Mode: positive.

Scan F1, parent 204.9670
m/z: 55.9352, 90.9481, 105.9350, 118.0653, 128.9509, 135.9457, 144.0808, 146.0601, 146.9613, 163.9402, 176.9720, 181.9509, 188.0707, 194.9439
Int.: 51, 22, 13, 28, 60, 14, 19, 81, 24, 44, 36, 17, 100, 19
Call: Likely inorganic or metal-containing ion. (p = 0.80). Retention 1.2 min.

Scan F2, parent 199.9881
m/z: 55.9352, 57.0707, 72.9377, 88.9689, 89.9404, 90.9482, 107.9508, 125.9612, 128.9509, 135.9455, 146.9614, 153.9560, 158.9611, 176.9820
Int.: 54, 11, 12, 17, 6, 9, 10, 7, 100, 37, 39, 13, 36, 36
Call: Likely inorganic or metal-containing ion. (p = 0.80). Retention 1.2 min.

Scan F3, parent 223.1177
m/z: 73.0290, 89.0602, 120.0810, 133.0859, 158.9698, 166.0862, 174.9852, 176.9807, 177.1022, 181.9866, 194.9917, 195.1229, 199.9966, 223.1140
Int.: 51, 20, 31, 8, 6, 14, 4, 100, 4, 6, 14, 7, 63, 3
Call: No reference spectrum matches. No formula scored well. Low-mass fragments fit 120.0810 C8H10N+, 89.0602 C4H9O2+, 73.0290 C3H5O2+. Possible markers: 120.0810 (phenylalanine immonium), 89.0602 (polyethylene glycol unit). Retention 1.2 min.

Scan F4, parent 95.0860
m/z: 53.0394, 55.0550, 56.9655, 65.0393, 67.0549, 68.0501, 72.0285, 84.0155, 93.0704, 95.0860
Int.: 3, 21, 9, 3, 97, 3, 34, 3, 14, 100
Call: Tentative composition C7H11+. (p = 0.90). Retention 1.2 min.
Peak assignments: 55.0550 C4H7+ (loss of C3H4); 67.0549 C5H7+ (loss of C2H4); 95.0860 C7H11+ precursor

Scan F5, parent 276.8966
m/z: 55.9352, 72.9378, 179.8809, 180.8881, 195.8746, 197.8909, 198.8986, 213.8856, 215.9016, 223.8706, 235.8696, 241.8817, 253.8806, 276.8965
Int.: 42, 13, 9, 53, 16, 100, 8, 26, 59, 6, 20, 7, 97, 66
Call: Likely inorganic or metal-containing ion. (p = 0.80). Retention 1.2 min.

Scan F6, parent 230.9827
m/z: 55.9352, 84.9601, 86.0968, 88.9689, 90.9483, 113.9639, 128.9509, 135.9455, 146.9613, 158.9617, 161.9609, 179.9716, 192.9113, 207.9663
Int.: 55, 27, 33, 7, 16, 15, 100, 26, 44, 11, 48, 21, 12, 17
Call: Likely inorganic or metal-containing ion. (p = 0.80). Retention 1.2 min.

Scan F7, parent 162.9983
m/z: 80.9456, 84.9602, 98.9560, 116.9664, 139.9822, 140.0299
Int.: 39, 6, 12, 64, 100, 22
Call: Likely inorganic or metal-containing ion. This scan alone may not settle the call. (p = 0.78). Retention 1.2 min.

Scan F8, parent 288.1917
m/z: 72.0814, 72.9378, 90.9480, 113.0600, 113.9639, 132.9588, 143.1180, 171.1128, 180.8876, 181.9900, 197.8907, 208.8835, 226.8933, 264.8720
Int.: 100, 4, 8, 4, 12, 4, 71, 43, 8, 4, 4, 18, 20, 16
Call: Likely formula C13H25N3O4 ([M+H]+, ion C13H26N3O4+). This ion alone may not settle the call. (p = 0.73). Retention 1.2 min.
Peak assignments: 72.0814 C4H10N+; 143.1180 C7H15N2O+ (loss of C6H11NO3); 171.1128 C8H15N2O2+ (loss of C5H11NO2)

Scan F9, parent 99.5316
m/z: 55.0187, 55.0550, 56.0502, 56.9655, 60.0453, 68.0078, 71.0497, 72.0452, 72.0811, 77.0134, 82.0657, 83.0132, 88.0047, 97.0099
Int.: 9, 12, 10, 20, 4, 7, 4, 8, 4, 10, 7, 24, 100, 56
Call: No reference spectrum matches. No formula scored well. Retention 1.3 min.

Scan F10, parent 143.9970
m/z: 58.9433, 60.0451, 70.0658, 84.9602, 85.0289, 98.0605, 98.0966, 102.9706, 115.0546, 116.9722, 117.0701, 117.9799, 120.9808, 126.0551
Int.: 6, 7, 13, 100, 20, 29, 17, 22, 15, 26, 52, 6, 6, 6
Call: Likely inorganic or metal-containing ion. This scan alone may not settle the call. (p = 0.78). Retention 1.3 min.

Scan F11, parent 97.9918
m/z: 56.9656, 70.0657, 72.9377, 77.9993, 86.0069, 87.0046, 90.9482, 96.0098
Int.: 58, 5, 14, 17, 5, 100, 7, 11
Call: Likely inorganic or metal-containing ion. (p = 0.80). Retention 1.3 min.

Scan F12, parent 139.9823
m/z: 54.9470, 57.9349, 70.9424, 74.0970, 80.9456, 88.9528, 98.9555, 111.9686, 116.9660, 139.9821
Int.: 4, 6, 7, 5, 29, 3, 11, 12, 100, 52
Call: Likely inorganic or metal-containing ion. (p = 0.80). Retention 1.3 min.

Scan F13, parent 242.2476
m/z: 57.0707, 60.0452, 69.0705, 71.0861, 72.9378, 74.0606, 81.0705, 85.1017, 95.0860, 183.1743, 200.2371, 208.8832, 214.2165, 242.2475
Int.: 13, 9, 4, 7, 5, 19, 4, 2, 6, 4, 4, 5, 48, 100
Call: Likely formula C15H31NO ([M+H]+, ion C15H32NO+). (p = 0.89). Retention 1.3 min.
Peak assignments: 57.0707 C4H9+ (loss of C11H23NO); 60.0452 C2H6NO+ (loss of C13H26); 69.0705 C5H9+ (loss of C10H23NO); 71.0861 C5H11+ (loss of C10H21NO); 74.0606 C3H8NO+ (loss of C12H24); 81.0705 C6H9+ (loss of C9H23NO); 85.1017 C6H13+ (loss of C9H19NO); 95.0860 C7H11+ (loss of C8H21NO); 183.1743 C12H23O+ (loss of C3H9N); 200.2371 C13H30N+ (loss of C2H2O); 214.2165 C13H28NO+ (loss of C2H4); 242.2475 C15H32NO+ precursor

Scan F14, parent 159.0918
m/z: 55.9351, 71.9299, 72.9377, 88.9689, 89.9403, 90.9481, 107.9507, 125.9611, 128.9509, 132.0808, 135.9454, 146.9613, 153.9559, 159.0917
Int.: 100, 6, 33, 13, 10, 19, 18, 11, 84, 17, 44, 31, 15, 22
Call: Likely inorganic or metal-containing ion. (p = 0.80). Retention 1.3 min.

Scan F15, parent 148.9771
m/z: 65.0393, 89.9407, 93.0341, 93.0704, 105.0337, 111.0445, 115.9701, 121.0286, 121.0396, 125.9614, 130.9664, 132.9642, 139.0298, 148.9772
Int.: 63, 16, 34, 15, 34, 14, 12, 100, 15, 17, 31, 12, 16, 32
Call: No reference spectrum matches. No formula scored well. Mass differences fit H2O to 130.9664. Retention 1.3 min.

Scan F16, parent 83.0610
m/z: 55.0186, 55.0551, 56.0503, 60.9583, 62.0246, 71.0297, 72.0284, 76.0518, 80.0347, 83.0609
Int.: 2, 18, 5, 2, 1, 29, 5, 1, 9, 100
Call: Likely formula C4H6N2 ([M+H]+, ion C4H7N2+). Retention 1.3 min.

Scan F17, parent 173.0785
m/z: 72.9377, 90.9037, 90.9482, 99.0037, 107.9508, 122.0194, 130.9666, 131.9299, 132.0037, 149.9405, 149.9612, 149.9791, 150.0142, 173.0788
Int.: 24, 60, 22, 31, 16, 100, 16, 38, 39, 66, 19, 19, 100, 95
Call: Ion formula C6H14NaO4+; adduct and structure open. This ion alone may not settle the call. Some main peaks are unassigned, so the spectrum may be mixed. Retention 1.3 min.

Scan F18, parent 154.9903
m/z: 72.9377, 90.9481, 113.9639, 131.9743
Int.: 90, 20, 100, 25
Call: Likely inorganic or metal-containing ion. (p = 0.80). Retention 1.3 min.

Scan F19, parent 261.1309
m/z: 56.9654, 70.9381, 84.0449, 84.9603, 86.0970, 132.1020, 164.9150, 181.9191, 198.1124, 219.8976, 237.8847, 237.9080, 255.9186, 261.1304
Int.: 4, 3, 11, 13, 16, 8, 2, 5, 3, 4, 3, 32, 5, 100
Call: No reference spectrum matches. No formula scored well. Low-mass fragments fit 86.0970 C5H12N+, 84.0449 C4H6NO+. Possible markers: 86.0970 (leucine or isoleucine immonium), 84.0449 (glutamate or glutamine fragment). Retention 1.3 min.

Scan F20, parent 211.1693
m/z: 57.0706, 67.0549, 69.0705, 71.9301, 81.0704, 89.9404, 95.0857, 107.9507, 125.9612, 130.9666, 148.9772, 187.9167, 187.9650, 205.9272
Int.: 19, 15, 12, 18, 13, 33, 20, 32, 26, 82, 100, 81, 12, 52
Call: Tentative composition C13H23O2+. Some main peaks are unassigned, so the spectrum may be mixed. Retention 1.3 min.

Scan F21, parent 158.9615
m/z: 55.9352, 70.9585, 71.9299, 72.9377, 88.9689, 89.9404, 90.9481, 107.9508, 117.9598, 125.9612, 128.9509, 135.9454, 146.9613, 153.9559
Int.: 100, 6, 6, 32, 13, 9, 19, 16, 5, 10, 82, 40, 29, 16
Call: Likely inorganic or metal-containing ion. (p = 0.80). Retention 1.3 min.

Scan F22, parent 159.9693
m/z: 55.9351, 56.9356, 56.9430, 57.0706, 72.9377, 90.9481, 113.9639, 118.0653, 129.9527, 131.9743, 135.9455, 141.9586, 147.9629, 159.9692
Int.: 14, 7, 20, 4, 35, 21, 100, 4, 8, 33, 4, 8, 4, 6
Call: Likely inorganic or metal-containing ion. (p = 0.80). Retention 1.4 min.

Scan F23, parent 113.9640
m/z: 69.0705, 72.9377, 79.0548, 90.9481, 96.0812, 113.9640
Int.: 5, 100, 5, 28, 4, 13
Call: Reads as iron adduct ion (FeC2H4NO+). (p = 0.97). Retention 1.4 min.

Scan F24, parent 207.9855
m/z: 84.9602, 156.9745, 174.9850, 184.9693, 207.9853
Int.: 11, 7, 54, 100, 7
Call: Likely inorganic or metal-containing ion. (p = 0.80). Retention 1.4 min.

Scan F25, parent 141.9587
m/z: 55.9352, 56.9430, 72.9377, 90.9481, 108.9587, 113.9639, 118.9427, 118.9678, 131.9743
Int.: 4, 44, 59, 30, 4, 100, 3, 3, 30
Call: Likely inorganic or metal-containing ion. (p = 0.80). Retention 1.4 min.

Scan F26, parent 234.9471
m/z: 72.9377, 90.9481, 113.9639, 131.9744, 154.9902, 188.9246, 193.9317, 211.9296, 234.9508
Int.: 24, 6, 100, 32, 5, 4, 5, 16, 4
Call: Likely inorganic or metal-containing ion. (p = 0.80). Retention 1.4 min.

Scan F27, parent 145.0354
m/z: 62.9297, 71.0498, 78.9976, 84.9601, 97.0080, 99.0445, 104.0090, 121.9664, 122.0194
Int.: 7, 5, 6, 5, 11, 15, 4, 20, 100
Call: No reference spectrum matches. No formula scored well. Low-mass fragments fit 99.0445 C5H7O2+. Retention 1.4 min.

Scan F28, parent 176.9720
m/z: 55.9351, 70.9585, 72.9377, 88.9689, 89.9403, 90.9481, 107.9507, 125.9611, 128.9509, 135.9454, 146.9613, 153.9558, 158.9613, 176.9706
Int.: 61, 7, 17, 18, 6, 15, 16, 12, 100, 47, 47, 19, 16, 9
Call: Likely inorganic or metal-containing ion. (p = 0.80). Retention 1.4 min.

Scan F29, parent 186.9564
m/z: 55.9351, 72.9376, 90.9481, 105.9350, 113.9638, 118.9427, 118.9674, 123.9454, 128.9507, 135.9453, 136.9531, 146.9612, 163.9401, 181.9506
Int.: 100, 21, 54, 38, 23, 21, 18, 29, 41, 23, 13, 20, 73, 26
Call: Likely inorganic or metal-containing ion. (p = 0.80). Retention 1.4 min.

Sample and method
Mass spectrometer: Q Exactive
Method: polar C18, positive mode, Q Exactive
Run type: pooled QC
Title: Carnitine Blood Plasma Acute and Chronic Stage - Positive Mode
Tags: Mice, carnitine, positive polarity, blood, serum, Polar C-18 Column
